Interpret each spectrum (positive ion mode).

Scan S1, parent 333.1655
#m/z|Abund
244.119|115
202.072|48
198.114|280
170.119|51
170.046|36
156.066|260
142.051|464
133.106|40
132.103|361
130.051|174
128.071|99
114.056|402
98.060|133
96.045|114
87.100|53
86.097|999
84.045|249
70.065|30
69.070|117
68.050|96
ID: Best ion formula, uncertain: C14H25N2O7+. This scan alone may not settle the call. tR 176 s.
Annotated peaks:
- 68.050 C4H6N+
- 69.070 C5H9+
- 84.045 C4H6NO+
- 86.097 C5H12N+
- 96.045 C5H6NO+
- 98.060 C5H8NO+
- 114.056 C5H8NO2+
- 128.071 C6H10NO2+
- 130.051 C5H8NO3+
- 132.103 C6H14NO2+
- 244.119 C14H16N2O2+•

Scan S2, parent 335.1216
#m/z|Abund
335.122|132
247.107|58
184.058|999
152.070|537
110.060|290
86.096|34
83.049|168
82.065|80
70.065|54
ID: Best ion formula, uncertain: C14H18F3N2O4+. tR 180 s.
Annotated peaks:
- 70.065 C4H8N+
- 82.065 C5H8N+
- 83.049 C5H7O+
- 110.060 C6H8NO+
- 152.070 C8H10NO2+ (loss of C6H8F3NO2)
- 184.058 C6H9F3NO2+ (loss of C8H9NO2)
- 247.107 C13H15N2O3+ (loss of CH3F3O)
- 335.122 C14H18F3N2O4+ (precursor)

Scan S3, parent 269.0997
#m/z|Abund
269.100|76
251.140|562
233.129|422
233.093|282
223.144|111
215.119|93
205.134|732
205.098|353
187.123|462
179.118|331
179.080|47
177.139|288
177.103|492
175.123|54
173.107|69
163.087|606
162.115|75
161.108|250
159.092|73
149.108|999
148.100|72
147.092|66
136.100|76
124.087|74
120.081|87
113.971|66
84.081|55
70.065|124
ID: Small ions: 173.107 C11H13N2+, 161.108 C10H13N2+, 159.092 C10H11N2+, 149.108 C9H13N2+, 124.087 C6H10N3+, 120.081 C8H10N+, 84.081 C5H10N+, 70.065 C4H8N+. tR 183 s.

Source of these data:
Sample origin: Amycolatopsis japonicum
Mass spectrometer: Orbitrap ID-X
Preparation in this study: Agar plate cultures sampled spatially; non-targeted LC-MS/MS on Orbitrap ID-X.
Genotype: EDDS gene deletion mutant
Setting: agar plate
Study: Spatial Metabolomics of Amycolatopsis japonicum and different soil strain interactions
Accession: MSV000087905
